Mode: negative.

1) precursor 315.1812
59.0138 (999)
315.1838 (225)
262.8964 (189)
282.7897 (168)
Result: Tentative composition C16H27O6-. Confidence 0.69. The spectrum may be mixed. Retention time: 27.2 min. Energy setting: 30.
Peak assignments: 59.0138 C2H3O2-; 315.1838 C16H27O6- precursor

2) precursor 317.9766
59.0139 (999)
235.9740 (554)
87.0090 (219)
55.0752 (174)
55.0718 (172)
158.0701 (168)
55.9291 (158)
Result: Reads as salt cluster ion (C6H11NO8PNaK-). Confidence 0.84. The spectrum may be mixed. Retention time: 27.2 min. Energy setting: 30.

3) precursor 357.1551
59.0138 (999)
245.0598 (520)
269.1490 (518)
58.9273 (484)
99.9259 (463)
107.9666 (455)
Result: Tentative composition C17H25O8-. This scan alone may not settle the call. Some main peaks are unassigned, so the spectrum may be mixed. The spectrum may be mixed. Retention time: 27.2 min. Energy setting: 30.

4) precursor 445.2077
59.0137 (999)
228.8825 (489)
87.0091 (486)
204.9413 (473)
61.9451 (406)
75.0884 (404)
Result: The ion is C21H33O10-. This scan alone may not settle the call. The spectrum may be mixed. Retention time: 27.2 min. Energy setting: 30.

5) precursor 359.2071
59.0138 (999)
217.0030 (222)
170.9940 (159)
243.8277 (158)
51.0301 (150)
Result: Tentative composition C18H31O7-. Confidence 0.86. The spectrum may be mixed. Retention time: 27.2 min. Energy setting: 30.
Peak assignments: 59.0138 C2H3O2-

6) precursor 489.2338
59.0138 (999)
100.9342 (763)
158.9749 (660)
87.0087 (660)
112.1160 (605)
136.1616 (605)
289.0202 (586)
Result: Tentative composition C23H37O11-. This ion alone may not settle the call. Some main peaks are unassigned, so the spectrum may be mixed. The spectrum may be mixed. Retention time: 27.2 min. Energy setting: 30.

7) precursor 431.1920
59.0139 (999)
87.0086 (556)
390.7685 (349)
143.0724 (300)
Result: Tentative composition C20H31O10-. Confidence 0.72. The spectrum may be mixed. Retention time: 27.2 min. Energy setting: 30.
Peak assignments: 59.0139 C2H3O2-; 87.0086 C3H3O3-

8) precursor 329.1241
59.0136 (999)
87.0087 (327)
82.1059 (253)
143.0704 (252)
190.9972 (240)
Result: Tentative composition C15H21O8-. Confidence 0.83. The spectrum may be mixed. Retention time: 27.2 min. Energy setting: 30.
Peak assignments: 59.0136 C2H3O2-; 87.0087 C3H3O3-; 143.0704 C7H11O3-

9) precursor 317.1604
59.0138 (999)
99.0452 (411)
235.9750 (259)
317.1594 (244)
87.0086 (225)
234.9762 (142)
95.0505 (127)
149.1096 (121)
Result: Tentative composition C15H25O7-. Confidence 0.84. The spectrum may be mixed. Retention time: 27.2 min. Energy setting: 30.
Peak assignments: 59.0138 C2H3O2-; 87.0086 C3H3O3-; 95.0505 C6H7O-; 99.0452 C5H7O2-; 317.1594 C15H25O7- precursor

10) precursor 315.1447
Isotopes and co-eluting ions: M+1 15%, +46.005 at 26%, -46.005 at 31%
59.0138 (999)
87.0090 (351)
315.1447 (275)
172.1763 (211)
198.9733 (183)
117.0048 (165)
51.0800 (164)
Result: The ion is C15H23O7-. This scan alone may not settle the call. Confidence 0.93. Retention time: 27.2 min. Energy setting: 30.
Peak assignments: 59.0138 C2H3O2-; 87.0090 C3H3O3-; 315.1447 C15H23O7- precursor

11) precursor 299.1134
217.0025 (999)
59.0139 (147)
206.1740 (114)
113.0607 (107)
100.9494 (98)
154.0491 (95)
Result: Tentative composition C14H19O7-. This ion alone may not settle the call. Some main peaks are unassigned, so the spectrum may be mixed. The spectrum may be mixed. Retention time: 27.2 min. Energy setting: 30.

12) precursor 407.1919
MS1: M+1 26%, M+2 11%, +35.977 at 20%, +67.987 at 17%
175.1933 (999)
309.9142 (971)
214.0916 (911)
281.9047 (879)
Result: Tentative composition C18H31O10-. This scan alone may not settle the call. Some main peaks are unassigned, so the spectrum may be mixed. Retention time: 27.2 min. Energy setting: 30.

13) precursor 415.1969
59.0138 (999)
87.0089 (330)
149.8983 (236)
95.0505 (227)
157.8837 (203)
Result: Tentative composition C20H31O9-. Confidence 0.64. The spectrum may be mixed. Retention time: 27.2 min. Energy setting: 30.
Peak assignments: 59.0138 C2H3O2-; 87.0089 C3H3O3-; 95.0505 C6H7O-

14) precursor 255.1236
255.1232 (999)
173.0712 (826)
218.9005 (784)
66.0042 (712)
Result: Tentative composition C13H19O5-. This scan alone may not settle the call. The spectrum may be mixed. Retention time: 27.2 min. Energy setting: 30.

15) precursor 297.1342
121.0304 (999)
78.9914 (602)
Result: Tentative composition C15H21O6-. This scan alone may not settle the call. Confidence 0.79. The spectrum may be mixed. Retention time: 27.2 min. Energy setting: 30.
Peak assignments: 121.0304 C7H5O2-

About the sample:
Organism: Caenorhabditis elegans
Mass spectrometer: Thermo Orbitrap ID-X Tribrid
Medium: NGM plates with OP50, 51 mM NaCl
Genotype: osm-8(dr170) mutant
Material: whole worms (day 1 adults)
Time: day 1 adult
Method: negative mode lipidomics, C18
Run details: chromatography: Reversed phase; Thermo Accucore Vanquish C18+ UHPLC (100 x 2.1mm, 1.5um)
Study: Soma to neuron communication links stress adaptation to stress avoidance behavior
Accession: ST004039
